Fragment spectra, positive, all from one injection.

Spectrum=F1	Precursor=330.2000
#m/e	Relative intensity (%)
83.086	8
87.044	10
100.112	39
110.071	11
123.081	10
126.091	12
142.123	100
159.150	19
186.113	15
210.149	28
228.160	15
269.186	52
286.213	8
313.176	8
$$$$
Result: Low-mass fragments fit 159.150 C8H19N2O+, 142.123 C8H16NO+, 126.091 C7H12NO+, 123.081 C8H11O+, 110.071 C5H8N3+, 100.112 C6H14N+, 87.044 C4H7O2+, 83.086 C6H11+. Eluted at 3.1 min.

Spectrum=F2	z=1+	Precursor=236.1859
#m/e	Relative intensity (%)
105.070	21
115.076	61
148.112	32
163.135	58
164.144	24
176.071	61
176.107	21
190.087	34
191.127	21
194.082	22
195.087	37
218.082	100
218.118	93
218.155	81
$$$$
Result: Ion formula probably C11H26NO4+. A better scan would help confirm this. Eluted at 3.1 min.

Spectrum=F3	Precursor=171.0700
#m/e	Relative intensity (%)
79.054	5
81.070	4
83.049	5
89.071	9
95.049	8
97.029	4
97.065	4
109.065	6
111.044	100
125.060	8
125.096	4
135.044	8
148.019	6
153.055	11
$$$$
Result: Low-mass fragments fit 109.065 C7H9O+, 95.049 C6H7O+. Eluted at 3.1 min.

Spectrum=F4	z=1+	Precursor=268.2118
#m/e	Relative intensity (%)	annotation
87.044	5	C4H7O2+
89.060	43	C4H9O2+
103.075	51	C5H11O2+
107.070	13	C4H11O3+
117.091	8	C6H13O2+
147.102	27	C7H15O3+
161.118	10
165.112	13	C7H17O4+
194.079	11
205.143	5	C10H21O4+ (C2H9NO lost)
223.154	100	C10H23O5+ (C2H7N lost)
250.072	3
250.105	10
250.180	6
$$$$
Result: Ion C12H30NO5+, likely [M+NH4]+ of C12H26O5; structure open. Eluted at 3.1 min.

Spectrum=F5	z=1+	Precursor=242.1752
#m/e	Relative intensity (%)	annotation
100.076	18	C5H10NO+
121.101	1	C9H13+
123.081	6	C8H11O+
126.060	4
128.070	1	C6H10NO2+
138.128	11	C9H16N+
168.066	1
182.081	5
196.097	5
210.077	2
224.092	7
224.128	2
224.164	6	C13H22NO2+ (H2O lost)
242.175	100	C13H24NO3+ precursor
$$$$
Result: Ion C13H24NO3+, likely [M+H]+ of C13H23NO3; structure open. Eluted at 3.1 min.

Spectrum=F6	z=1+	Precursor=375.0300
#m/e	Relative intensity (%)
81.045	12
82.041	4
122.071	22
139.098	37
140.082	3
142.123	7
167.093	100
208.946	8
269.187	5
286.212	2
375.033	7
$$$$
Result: Low-mass fragments fit 167.093 C7H11N4O+, 142.123 C8H16NO+, 139.098 C6H11N4+, 122.071 C6H8N3+, 81.045 C4H5N2+. Eluted at 3.2 min.

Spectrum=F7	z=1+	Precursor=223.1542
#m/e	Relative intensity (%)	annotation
81.070	11	C6H9+
89.060	100	C4H9O2+
99.080	11	C6H11O+
103.075	34	C5H11O2+
107.070	32	C4H11O3+
117.091	22	C6H13O2+
135.081	16	C9H11O+ (CH12O4 lost)
149.024	19
149.096	14
163.075	15
163.112	15
177.090	29
205.107	25
223.153	20	C10H23O5+ precursor
$$$$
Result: Ion C10H23O5+, likely [M+H]+ of C10H22O5; structure open. A better scan would help confirm this. Eluted at 3.2 min.

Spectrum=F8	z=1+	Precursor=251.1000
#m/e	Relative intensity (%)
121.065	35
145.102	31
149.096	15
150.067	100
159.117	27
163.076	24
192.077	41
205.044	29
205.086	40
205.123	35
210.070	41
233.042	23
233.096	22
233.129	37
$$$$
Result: Low-mass fragments fit 121.065 C8H9O+. Eluted at 3.2 min.

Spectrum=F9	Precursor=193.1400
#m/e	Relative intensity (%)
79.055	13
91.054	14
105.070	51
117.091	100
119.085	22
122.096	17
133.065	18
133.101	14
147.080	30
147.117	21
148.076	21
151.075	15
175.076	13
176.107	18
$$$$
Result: Not annotated. Eluted at 3.2 min.

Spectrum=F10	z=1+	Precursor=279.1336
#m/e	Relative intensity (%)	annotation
147.092	100	C9H11N2+
188.094	3
203.118	11	C12H15N2O+ (C2H4O3 lost)
233.079	3
247.071	9
247.108	23	C13H15N2O3+ (CH4O lost)
261.123	3
279.133	14	C14H19N2O4+ precursor
$$$$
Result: [M+H]+ of C14H18N2O4; best candidate, uncertain: alpha-ribazole, Cc1cc2ncn(C3OC(CO)C(O)C3O)c2cc1C. Class: Nucleoside and nucleotide analogues. Eluted at 3.2 min.
Candidates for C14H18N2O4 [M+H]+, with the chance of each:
  alpha-ribazole, Cc1cc2ncn(C3OC(CO)C(O)C3O)c2cc1C 69%
  something else 31%

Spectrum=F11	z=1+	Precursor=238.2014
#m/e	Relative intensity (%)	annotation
99.044	7	C5H7O2+
103.039	5	C4H7O3+
117.091	100	C6H13O2+
119.086	5	C9H11+
127.039	6
148.076	5
175.133	7	C9H19O3+ (C2H9NO lost)
176.071	7
178.085	5
192.102	19
193.144	63	C9H21O4+ (C2H7N lost)
206.082	6
220.098	18
220.135	14
$$$$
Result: Ion formula probably C11H28NO4+. Eluted at 3.2 min.

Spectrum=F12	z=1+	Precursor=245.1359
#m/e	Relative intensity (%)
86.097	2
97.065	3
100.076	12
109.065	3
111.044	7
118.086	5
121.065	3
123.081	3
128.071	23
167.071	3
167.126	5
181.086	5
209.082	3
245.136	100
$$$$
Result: Composition C10H22NaO5+; not identified further. Another ion of the same compound would help confirm this. Eluted at 3.3 min.

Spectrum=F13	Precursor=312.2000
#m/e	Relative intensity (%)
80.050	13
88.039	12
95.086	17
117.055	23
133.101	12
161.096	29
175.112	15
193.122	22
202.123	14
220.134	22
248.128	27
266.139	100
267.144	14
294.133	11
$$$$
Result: Low-mass fragments fit 133.101 C10H13+, 95.086 C7H11+, 88.039 C3H6NO2+, 80.050 C5H6N+. Eluted at 3.3 min.

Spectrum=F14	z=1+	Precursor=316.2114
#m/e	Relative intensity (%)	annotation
81.070	24	C6H9+
100.076	59	C5H10NO+
102.091	100	C5H12NO+
116.071	39	C5H10NO2+
123.117	57	C9H15+
198.149	95	C11H20NO2+
231.123	12	C11H19O5+ (C5H11N lost)
253.105	5
263.091	5
281.102	13
284.221	6
298.165	20
299.110	7
316.212	20	C16H30NO5+ precursor
$$$$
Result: Ion formula probably C16H30NO5+. Eluted at 3.3 min.

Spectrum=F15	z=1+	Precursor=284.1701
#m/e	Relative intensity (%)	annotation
87.044	2
89.060	20	C4H9O2+
103.039	5	C4H7O3+
103.075	5	C5H11O2+
117.055	100	C5H9O3+
131.070	2
133.086	17	C6H13O3+
147.102	3
161.081	7
163.097	2
266.103	3
266.211	3
267.144	20	C11H23O7+ (NH3 lost)
$$$$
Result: [M+NH4]+ of C11H22O7; best candidate, uncertain: COC(=O)COCCOCCOCCOCCO. Class: Carboxylic acids and derivatives. Eluted at 3.3 min.
Candidates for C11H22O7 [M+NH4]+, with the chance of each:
  COC(=O)COCCOCCOCCOCCO 69%
  something else 31%

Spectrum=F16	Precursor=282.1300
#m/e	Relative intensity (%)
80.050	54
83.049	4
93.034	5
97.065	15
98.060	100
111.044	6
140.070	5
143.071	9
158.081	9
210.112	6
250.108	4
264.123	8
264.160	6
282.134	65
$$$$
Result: Formula candidates: C9H20N3O7+ (score 0.85, explains 75%). Top candidate: [M+H]+ of C9H19N3O7. If C9H20N3O7+: fragment formulas: 158.081 C7H12NO3+, 143.071 C7H11O3+, 140.070 C7H10NO2+, 111.044 C6H7O2+, 98.060 C5H8NO+, 97.065 C6H9O+, 93.034 C6H5O+, 83.049 C5H7O+, 80.050 C5H6N+. Eluted at 3.3 min.

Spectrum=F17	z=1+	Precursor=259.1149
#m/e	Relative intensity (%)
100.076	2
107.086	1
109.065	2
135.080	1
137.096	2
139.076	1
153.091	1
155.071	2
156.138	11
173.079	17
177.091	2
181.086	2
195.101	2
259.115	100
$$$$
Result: Low-mass fragments fit 109.065 C7H9O+, 107.086 C8H11+, 100.076 C5H10NO+. Eluted at 3.3 min.

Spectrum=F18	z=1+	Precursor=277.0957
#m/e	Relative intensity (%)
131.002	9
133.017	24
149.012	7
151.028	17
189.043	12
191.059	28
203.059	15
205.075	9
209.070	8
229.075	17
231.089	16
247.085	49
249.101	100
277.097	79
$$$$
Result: Probably not a sample metabolite as such: calcium adduct ion, CaC10H21O6+. Eluted at 3.4 min.

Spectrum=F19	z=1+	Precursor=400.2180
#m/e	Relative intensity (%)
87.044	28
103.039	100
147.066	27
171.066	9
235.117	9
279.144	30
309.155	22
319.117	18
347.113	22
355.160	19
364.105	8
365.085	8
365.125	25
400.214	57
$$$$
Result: Neutral losses: C2H7N to 355.160, C3H9NO2 to 309.155. Formula candidates: C16H34NO10+ (score 0.61, explains 56%). If C16H34NO10+: fragment formulas: 355.160 C14H27O10+, 309.155 C13H25O8+, 279.144 C12H23O7+, 235.117 C10H19O6+, 171.066 C8H11O4+, 147.066 C6H11O4+, 103.039 C4H7O3+, 87.044 C4H7O2+. Eluted at 3.4 min.

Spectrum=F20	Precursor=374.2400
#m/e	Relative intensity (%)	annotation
87.044	100	C4H7O2+
89.060	10	C4H9O2+
103.039	5	C4H7O3+
113.060	9	C6H9O2+
131.070	30	C6H11O3+
133.086	5	C6H13O3+
175.097	6	C8H15O4+
219.123	15
307.175	7	C14H27O7+ (CH9NO2 lost)
339.107	3
374.235	3	C15H36NO9+ precursor
$$$$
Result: Ion formula probably C15H36NO9+. Eluted at 3.4 min.
Candidates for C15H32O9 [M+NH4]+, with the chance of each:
  COC(O)COCCOCCOCCOCCOCCOCCO 41%
  something else 59%

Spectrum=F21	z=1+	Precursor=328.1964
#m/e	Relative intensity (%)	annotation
87.044	8	C4H7O2+
89.060	66	C4H9O2+
103.039	19	C4H7O3+
117.055	26	C5H9O3+
131.070	8	C6H11O3+
133.086	100	C6H13O3+
177.113	14	C8H17O4+
207.122	7	C9H19O5+
221.138	12	C10H21O5+
239.150	16	C10H23O6+ (C3H7NO2 lost)
253.129	6	C10H21O7+ (C3H9NO lost)
283.174	7
310.129	7
311.170	22	C13H27O8+ (NH3 lost)
$$$$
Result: [M+NH4]+ of C13H26O8; a weak lead is O=COCCOCCOCCOCCOCCOCCO or something close to it. Eluted at 3.4 min.
Candidates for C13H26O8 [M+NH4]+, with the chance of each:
  O=COCCOCCOCCOCCOCCOCCO 35%
  COC(=O)COCCOCCOCCOCCOCCO 4%
  something else 61%

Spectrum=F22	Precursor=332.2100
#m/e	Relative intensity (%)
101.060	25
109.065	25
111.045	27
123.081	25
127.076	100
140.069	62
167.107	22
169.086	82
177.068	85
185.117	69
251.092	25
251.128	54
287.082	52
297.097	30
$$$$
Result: Low-mass fragments fit 127.076 C7H11O2+, 123.081 C8H11O+, 111.045 C6H7O2+, 109.065 C7H9O+, 101.060 C5H9O2+. Eluted at 3.4 min.

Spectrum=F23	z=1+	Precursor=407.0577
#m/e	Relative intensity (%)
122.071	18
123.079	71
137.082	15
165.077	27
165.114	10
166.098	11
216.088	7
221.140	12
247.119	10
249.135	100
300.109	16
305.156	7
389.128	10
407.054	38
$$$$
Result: Low-mass fragments fit 166.098 C8H12N3O+, 165.114 C8H13N4+, 137.082 C6H9N4+, 122.071 C6H8N3+. Eluted at 3.5 min.

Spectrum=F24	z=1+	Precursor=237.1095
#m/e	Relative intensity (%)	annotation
89.060	3	C4H9O2+
95.049	9	C6H7O+
101.060	3	C5H9O2+
113.060	5	C6H9O2+
117.055	3	C5H9O3+
119.071	7	C5H11O3+
127.075	11	C7H11O2+
141.055	6	C7H9O3+ (C4H9NaO lost)
155.070	20	C8H11O3+ (C3H7NaO lost)
163.075	3	C10H11O2+ (CH7NaO2 lost)
177.091	3	C11H13O2+ (H5NaO2 lost)
191.069	6	C9H12NaO3+ (C2H6O lost)
191.107	4
237.110	100	C11H18NaO4+ precursor
$$$$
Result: Ion C11H18NaO4+, likely [M+Na]+ of C11H18O4; structure open. Eluted at 3.5 min.

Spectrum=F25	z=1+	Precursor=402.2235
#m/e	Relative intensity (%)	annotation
89.060	8	C4H9O2+
100.112	33	C6H14N+
103.039	15	C4H7O3+
142.123	100	C8H16NO+
159.149	38	C8H19N2O+
182.081	47	C9H12NO3+
200.092	28	C9H14NO4+
210.149	28	C12H20NO2+
228.160	13	C12H22NO3+
269.186	64	C14H25N2O3+
316.222	9	C15H30N3O4+ (C3H2O3 lost)
340.223	26	C17H30N3O4+ (CH2O3 lost)
358.235	41	C17H32N3O5+ (CO2 lost)
402.228	14	C18H32N3O7+ precursor
$$$$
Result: Ion formula probably C18H32N3O7+. Eluted at 3.5 min.

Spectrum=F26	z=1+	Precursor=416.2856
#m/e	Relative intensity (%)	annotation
87.044	5	C4H7O2+
89.060	100	C4H9O2+
107.071	3
133.086	84	C6H13O3+
177.113	29	C8H17O4+
221.139	4	C10H21O5+
283.175	7	C12H27O7+
327.202	4	C14H31O8+ (C4H11NO lost)
371.228	57	C16H35O9+ (C2H7N lost)
381.117	5
416.288	9	C18H42NO9+ precursor
$$$$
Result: Ion C18H42NO9+, likely [M+NH4]+ of C18H38O9; structure open. Class: Organooxygen compounds. Eluted at 3.5 min.
Candidates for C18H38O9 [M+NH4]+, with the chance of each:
  3,6,9,12,15,18,21,24-octaoxahexacosan-1-ol, CCOCCOCCOCCOCCOCCOCCOCCOCCO 41%
  something else 59%

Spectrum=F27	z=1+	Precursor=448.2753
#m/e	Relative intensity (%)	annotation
87.044	100	C4H7O2+
89.060	22	C4H9O2+
95.049	5	C6H7O+
113.060	15	C6H9O2+
117.091	3
131.070	16	C6H11O3+
133.086	12	C6H13O3+
157.086	4	C8H13O3+
175.097	5	C8H15O4+
177.112	4	C8H17O4+
201.111	3
219.123	6	C10H19O5+
395.228	6	C18H35O9+ (2 H2O + NH3 lost)
$$$$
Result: Ion formula probably C18H42NO11+. Eluted at 3.5 min.

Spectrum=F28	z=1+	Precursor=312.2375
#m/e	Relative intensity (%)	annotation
87.044	9	C4H7O2+
89.060	98	C4H9O2+
103.076	37	C5H11O2+
117.091	8	C6H13O2+
133.086	38	C6H13O3+
147.102	25	C7H15O3+
151.097	42	C6H15O4+
162.091	23
209.138	23	C9H21O5+
234.111	16
267.180	100	C12H27O6+ (C2H7N lost)
276.124	9
294.097	15
294.133	87
$$$$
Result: Ion C14H34NO6+, likely [M+NH4]+ of C14H30O6; structure open. Eluted at 3.6 min.

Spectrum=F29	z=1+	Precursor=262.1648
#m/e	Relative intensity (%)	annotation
85.065	18	C5H9O+
100.076	23
109.065	19	C7H9O+
123.080	23	C8H11O+
135.081	19	C9H11O+
163.076	18	C10H11O2+ (C2H13NO3 lost)
167.070	32	C9H11O3+ (C3H13NO2 lost)
181.086	40	C10H13O3+ (C2H11NO2 lost)
199.095	17
202.108	95	C9H16NO4+ (C3H8O lost)
209.082	39
227.092	100
244.098	21
244.170	40
$$$$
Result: Ion formula probably C12H24NO5+. A better scan would help confirm this. Eluted at 3.6 min.

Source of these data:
Source: Pseudo-nitzschia subpacifica
Mass spectrometer: Q-Exactive
Extract: filtered (DOM)
Material: culture dissolved organic matter
Dataset: Pseudonitzschia Metabolomes
